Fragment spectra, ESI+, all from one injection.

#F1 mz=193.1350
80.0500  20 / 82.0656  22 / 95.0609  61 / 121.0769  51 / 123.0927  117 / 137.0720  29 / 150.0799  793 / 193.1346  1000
C11H17N2O+; most likely C11H16N2O as [M+H]+. No structure assigned. Estimated probability 0.74. Elutes at 290 s.
Chance of each structure for C11H16N2O [M+H]+: Le-pyrrolopyrazine B, CC(C)Cc1ncc2n(c1=O)CCC2 22%; Le-pyrrolopyrazine C, CCC(C)c1ncc2n(c1=O)CCC2 8%; not listed 70%
Peak formulas, by exact mass: 193.1346: C11H17N2O+ (precursor); 123.0927: C7H11N2+; 121.0769: C7H9N2+; 95.0609: C5H7N2+

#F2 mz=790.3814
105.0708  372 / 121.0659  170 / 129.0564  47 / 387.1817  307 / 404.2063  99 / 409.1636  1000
C44H56NO12+; most likely C22H26O6 as [2M+NH4]+. No structure assigned. Another ion of the same compound would help confirm this. Estimated probability 0.72. Elutes at 544 s.
Peak formulas, by exact mass: 387.1817: C22H27O6+; 129.0564: C6H9O3+; 121.0659: C8H9O+; 105.0708: C8H9+

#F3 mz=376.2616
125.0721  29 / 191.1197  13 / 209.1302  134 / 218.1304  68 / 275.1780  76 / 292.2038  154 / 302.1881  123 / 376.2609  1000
[M+H]+ of C21H33N3O3; best candidate, uncertain: CC(C)(C)C(=O)Nc1cc(NC(=O)C(C)(C)C)cc(NC(=O)C(C)(C)C)c1. Estimated probability 0.69. Elutes at 568 s.
Chance of each structure for C21H33N3O3 [M+H]+: CC(C)(C)C(=O)Nc1cc(NC(=O)C(C)(C)C)cc(NC(=O)C(C)(C)C)c1 69%; not listed 31%
Peak formulas, by exact mass: 376.2609: C21H34N3O3+ (precursor); 302.1881: C17H24N3O2+; 292.2038: C16H26N3O2+; 275.1780: C16H23N2O2+; 218.1304: C12H16N3O+; 209.1302: C11H17N2O2+; 191.1197: C11H15N2O+; 125.0721: C6H9N2O+

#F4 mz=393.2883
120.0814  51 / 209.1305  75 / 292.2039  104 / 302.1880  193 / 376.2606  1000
[M+NH4]+ of C21H33N3O3; best candidate, uncertain: CC(C)(C)C(=O)Nc1cc(NC(=O)C(C)(C)C)cc(NC(=O)C(C)(C)C)c1. Likely class: Benzene and substituted derivatives. Estimated probability 0.64. Elutes at 569 s.
Chance of each structure for C21H33N3O3 [M+NH4]+: CC(C)(C)C(=O)Nc1cc(NC(=O)C(C)(C)C)cc(NC(=O)C(C)(C)C)c1 64%; N-[3,5-bis(2-methylbutanoylamino)phenyl]-2-methylbutanamide, CCC(C)C(=O)Nc1cc(NC(=O)C(C)CC)cc(NC(=O)C(C)CC)c1 5%; not listed 31%
Peak formulas, by exact mass: 376.2606: C21H34N3O3+; 292.2039: C16H26N3O2+; 209.1305: C11H17N2O2+; 120.0814: C8H10N+

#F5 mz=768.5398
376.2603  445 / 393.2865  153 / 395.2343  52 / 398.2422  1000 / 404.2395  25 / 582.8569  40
Best ion formula, uncertain: C42H70N7O6+. Another ion of the same compound would help confirm this. Estimated probability 0.62. Elutes at 575 s.

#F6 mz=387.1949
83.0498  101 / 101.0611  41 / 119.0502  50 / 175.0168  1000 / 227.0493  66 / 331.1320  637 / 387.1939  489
Best ion formula, uncertain: C21H27N2O5+. Estimated probability 0.75. Elutes at 598 s.
Peak formulas, by exact mass: 387.1939: C21H27N2O5+ (precursor); 331.1320: C17H19N2O5+; 119.0502: C8H7O+; 101.0611: C5H9O2+; 83.0498: C5H7O+

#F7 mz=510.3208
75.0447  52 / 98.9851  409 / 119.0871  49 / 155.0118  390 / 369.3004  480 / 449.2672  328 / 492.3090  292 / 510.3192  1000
C24H49NO8P+; most likely C24H48NO8P as [M+H]+. No structure assigned. Likely class: Glycerophospholipids. Estimated probability 0.78. Elutes at 702 s.
Peak formulas, by exact mass: 510.3192: C24H49NO8P+ (precursor); 492.3090: C24H47NO7P+; 449.2672: C22H42O7P+; 369.3004: C22H41O4+; 119.0871: C9H11+; 98.9851: H4O4P+; 75.0447: C3H7O2+

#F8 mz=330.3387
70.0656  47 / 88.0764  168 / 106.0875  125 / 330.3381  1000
Composition C20H44NO2+; not identified further. Estimated probability 0.92. Elutes at 721 s.
Chance of each structure for C20H40O2 [M+NH4]+: eicosanoate, CCCCCCCCCCCCCCCCCCCC(=O)O 30%; Methyl nonadecanoate, CCCCCCCCCCCCCCCCCCC(=O)OC 5%; not listed 65%
Peak formulas, by exact mass: 330.3381: C20H44NO2+ (precursor); 106.0875: C4H12NO2+; 88.0764: C4H10NO+; 70.0656: C4H8N+

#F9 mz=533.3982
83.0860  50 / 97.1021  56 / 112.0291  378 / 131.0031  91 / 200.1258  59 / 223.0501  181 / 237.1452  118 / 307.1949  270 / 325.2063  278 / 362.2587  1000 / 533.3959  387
Fragments with one fitting formula: 97.1021 C7H13+. Tentative formulas, best first: C28H57N2O5S+ (score 0.14, explains 100%). Elutes at 853 s.

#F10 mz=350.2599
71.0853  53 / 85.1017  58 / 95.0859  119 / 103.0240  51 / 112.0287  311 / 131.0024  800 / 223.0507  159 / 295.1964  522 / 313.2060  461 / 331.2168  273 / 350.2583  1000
Fragments with one fitting formula: 85.1017 C6H13+, 71.0853 C5H11+. Elutes at 882 s.

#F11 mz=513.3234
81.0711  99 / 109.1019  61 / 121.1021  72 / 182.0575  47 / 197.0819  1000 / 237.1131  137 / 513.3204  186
Fragments with one fitting formula: 81.0711 C6H9+. Tentative formulas, best first: C28H49O6S+ (score 0.14, explains 100%); C31H45O6+ (score 0.12, explains 100%). Elutes at 898 s.

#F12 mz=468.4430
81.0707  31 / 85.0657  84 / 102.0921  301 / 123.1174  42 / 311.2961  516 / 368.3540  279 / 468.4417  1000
Likely CCCCCCCCCCCCCCCCCC(=O)OCCN1C(C)(C)CC(O)CC1(C)C or a close isomer (C29H57NO3, [M+H]+). Estimated probability 0.71. Elutes at 899 s.
Chance of each structure for C29H57NO3 [M+H]+: CCCCCCCCCCCCCCCCCC(=O)OCCN1C(C)(C)CC(O)CC1(C)C 71%; not listed 29%
Peak formulas, by exact mass: 468.4417: C29H58NO3+ (precursor); 368.3540: C23H46NO2+; 311.2961: C20H39O2+; 123.1174: C9H15+; 102.0921: C5H12NO+; 85.0657: C5H9O+; 81.0707: C6H9+

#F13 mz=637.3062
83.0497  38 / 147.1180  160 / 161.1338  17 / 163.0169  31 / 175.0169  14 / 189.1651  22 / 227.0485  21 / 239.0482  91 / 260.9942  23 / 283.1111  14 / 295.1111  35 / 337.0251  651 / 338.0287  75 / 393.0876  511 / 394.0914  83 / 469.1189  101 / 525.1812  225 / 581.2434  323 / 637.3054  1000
Best ion formula, uncertain: C33H51O8P2+. Likely class: Organic phosphoric acids and derivatives. Estimated probability 0.63. Elutes at 949 s.
Peak formulas, by exact mass: 637.3054: C33H51O8P2+ (precursor); 581.2434: C29H43O8P2+; 525.1812: C25H35O8P2+; 469.1189: C21H27O8P2+; 393.0876: C15H23O8P2+; 147.1180: C11H15+; 83.0497: C5H7O+

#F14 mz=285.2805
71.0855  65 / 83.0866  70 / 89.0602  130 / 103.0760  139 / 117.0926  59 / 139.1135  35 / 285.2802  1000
Tentatively stearic acid, CCCCCCCCCCCCCCCCCC(=O)O or a related isomer (C18H36O2, [M+H]+). Estimated probability 0.64. Elutes at 1041 s.
Chance of each structure for C18H36O2 [M+H]+: stearic acid, CCCCCCCCCCCCCCCCCC(=O)O 34%; ethyl hexadecanoate, CCCCCCCCCCCCCCCC(=O)OCC 10%; not listed 56%
Peak formulas, by exact mass: 285.2802: C18H37O2+ (precursor); 139.1135: C9H15O+; 117.0926: C6H13O2+; 103.0760: C5H11O2+; 83.0866: C6H11+; 71.0855: C5H11+

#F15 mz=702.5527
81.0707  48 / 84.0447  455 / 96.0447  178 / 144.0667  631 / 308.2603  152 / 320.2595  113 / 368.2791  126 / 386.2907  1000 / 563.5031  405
Tentative formulas, best first: C39H76NO9+ (score 0.29, explains 100%). Elutes at 1121 s.

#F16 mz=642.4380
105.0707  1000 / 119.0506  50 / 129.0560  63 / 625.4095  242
Best ion formula, uncertain: C38H60NO7+. Estimated probability 0.63. Elutes at 1141 s.
Chance of each structure for C38H56O7 [M+NH4]+: CCCCCCCCCCCCCCCC(=O)OCC(O)C1OC(c2ccc(C)cc2)OC2COC(c3ccc(C)cc3)OC21 (in silico) 16%; not listed 84%
Peak formulas, by exact mass: 625.4095: C38H57O7+; 129.0560: C6H9O3+; 119.0506: C8H7O+; 105.0707: C8H9+

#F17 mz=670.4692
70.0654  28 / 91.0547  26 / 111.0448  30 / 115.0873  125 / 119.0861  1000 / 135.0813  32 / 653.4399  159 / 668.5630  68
Best ion formula, uncertain: C40H64NO7+. Estimated probability 0.77. Elutes at 1168 s.
Peak formulas, by exact mass: 653.4399: C40H61O7+; 119.0861: C9H11+

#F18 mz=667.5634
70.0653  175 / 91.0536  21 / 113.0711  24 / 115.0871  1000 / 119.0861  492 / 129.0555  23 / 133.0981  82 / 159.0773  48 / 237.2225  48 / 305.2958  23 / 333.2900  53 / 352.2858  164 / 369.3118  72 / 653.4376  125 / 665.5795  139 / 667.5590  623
Best ion formula, uncertain: C39H75N2O6+. Estimated probability 0.75. Elutes at 1168 s.
Peak formulas, by exact mass: 667.5590: C39H75N2O6+ (precursor); 369.3118: C21H41N2O3+; 352.2858: C21H38NO3+; 333.2900: C21H37N2O+; 237.2225: C16H29O+; 159.0773: C6H11N2O3+; 133.0981: C5H13N2O2+; 119.0861: C9H11+; 115.0871: C5H11N2O+; 70.0653: C4H8N+

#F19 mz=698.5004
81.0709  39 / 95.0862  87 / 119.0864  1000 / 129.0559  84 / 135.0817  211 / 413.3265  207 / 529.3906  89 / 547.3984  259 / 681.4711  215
Best ion formula, uncertain: C42H68NO7+. Estimated probability 0.64. Elutes at 1201 s.
Chance of each structure for C42H64O7 [M+NH4]+: CCCCCCCCCCCCCCCCCC(=O)OCC(O)C1OC(c2ccc(C)c(C)c2)OC2COC(c3ccc(C)c(C)c3)OC21 33%; not listed 67%
Peak formulas, by exact mass: 681.4711: C42H65O7+; 547.3984: C33H55O6+; 529.3906: C33H53O5+; 413.3265: C24H45O5+; 135.0817: C9H11O+; 129.0559: C6H9O3+; 119.0864: C9H11+; 95.0862: C7H11+

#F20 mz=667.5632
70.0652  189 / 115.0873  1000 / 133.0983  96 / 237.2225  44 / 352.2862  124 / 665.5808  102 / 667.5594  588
Best ion formula, uncertain: C39H75N2O6+. Likely class: Carboxylic acids and derivatives. Estimated probability 0.67. Elutes at 1245 s.
Peak formulas, by exact mass: 667.5594: C39H75N2O6+ (precursor); 352.2862: C21H38NO3+; 237.2225: C16H29O+; 133.0983: C5H13N2O2+; 115.0873: C5H11N2O+; 70.0652: C4H8N+

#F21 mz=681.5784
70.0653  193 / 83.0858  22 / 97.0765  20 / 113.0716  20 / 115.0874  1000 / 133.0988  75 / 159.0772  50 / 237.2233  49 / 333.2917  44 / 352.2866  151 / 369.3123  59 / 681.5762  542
Tentatively CCCCCCCCCCCCCC(CC(=O)NC(CCCN)C(=O)O)OC(=O)CC(O)CCCCCCCC1CC1CCCCCC or a related isomer (C40H76N2O6, [M+H]+). Estimated probability 0.52. Elutes at 1313 s.
Chance of each structure for C40H76N2O6 [M+H]+: CCCCCCCCCCCCCC(CC(=O)NC(CCCN)C(=O)O)OC(=O)C(O)CCCCCCCCC1CC1CCCCCC 30%; CCCCCCCCCCCCCC(CC(=O)NC(CCCN)C(=O)O)OC(=O)CC(O)CCCCCCCC1CC1CCCCCC 30%; not listed 40%
Peak formulas, by exact mass: 681.5762: C40H77N2O6+ (precursor); 369.3123: C21H41N2O3+; 352.2866: C21H38NO3+; 333.2917: C21H37N2O+; 237.2233: C16H29O+; 159.0772: C6H11N2O3+; 133.0988: C5H13N2O2+; 115.0874: C5H11N2O+; 70.0653: C4H8N+

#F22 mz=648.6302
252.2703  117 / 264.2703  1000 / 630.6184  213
Probably Cer 42:2;O2, C42H81NO3, as [M+H]+. Estimated probability 0.82. Elutes at 1328 s.
Peak formulas, by exact mass: 630.6184: C42H80NO2+; 264.2703: C18H34N+; 252.2703: C17H34N+

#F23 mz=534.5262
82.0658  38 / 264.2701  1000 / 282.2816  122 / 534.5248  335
A weak lead: Cer 35:1;O2, C35H69NO3, [M+H-H2O]+. Estimated probability 0.59. Elutes at 1337 s.
Peak formulas, by exact mass: 534.5248: C35H68NO2+ (precursor); 282.2816: C18H36NO+; 264.2701: C18H34N+

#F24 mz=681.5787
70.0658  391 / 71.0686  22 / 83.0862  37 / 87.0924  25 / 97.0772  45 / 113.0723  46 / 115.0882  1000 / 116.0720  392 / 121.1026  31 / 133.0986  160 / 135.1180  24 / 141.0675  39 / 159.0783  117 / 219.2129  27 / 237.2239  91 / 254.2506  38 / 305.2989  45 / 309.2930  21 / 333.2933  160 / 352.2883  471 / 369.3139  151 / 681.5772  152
Tentatively CCCCCCCCCCCCCC(CC(=O)NC(CCCN)C(=O)O)OC(=O)CC(O)CCCCCCCC1CC1CCCCCC or a related isomer (C40H76N2O6, [M+H]+). Estimated probability 0.52. Elutes at 1358 s.
Chance of each structure for C40H76N2O6 [M+H]+: CCCCCCCCCCCCCC(CC(=O)NC(CCCN)C(=O)O)OC(=O)C(O)CCCCCCCCC1CC1CCCCCC 30%; CCCCCCCCCCCCCC(CC(=O)NC(CCCN)C(=O)O)OC(=O)CC(O)CCCCCCCC1CC1CCCCCC 30%; not listed 40%
Peak formulas, by exact mass: 681.5772: C40H77N2O6+ (precursor); 352.2883: C21H38NO3+; 333.2933: C21H37N2O+; 305.2989: C20H37N2+; 237.2239: C16H29O+; 159.0783: C6H11N2O3+; 133.0986: C5H13N2O2+; 116.0720: C5H10NO2+; 115.0882: C5H11N2O+; 113.0723: C5H9N2O+; 97.0772: C5H9N2+; 70.0658: C4H8N+

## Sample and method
Organism or sample type: Burkholderia cenocepacia
Acquired on: impact II
Preparation in this study: Cultures extracted by ethyl acetate liquid-liquid or C18 SPE; dried extracts in 80% MeOH; Kinetex C18 UHPLC, water/MeCN with formic acid, Bruker Impact II Qq-TOF, positive ESI, data-dependent MS/MS.
Strain: C5424
Time: 48 h
Treatment: vehicle (DMSO)
Medium: SCFM2
Extract: ethyl acetate liquid-liquid
Project: Burkholderia trimethoprim SCFM2vsLB
Accession: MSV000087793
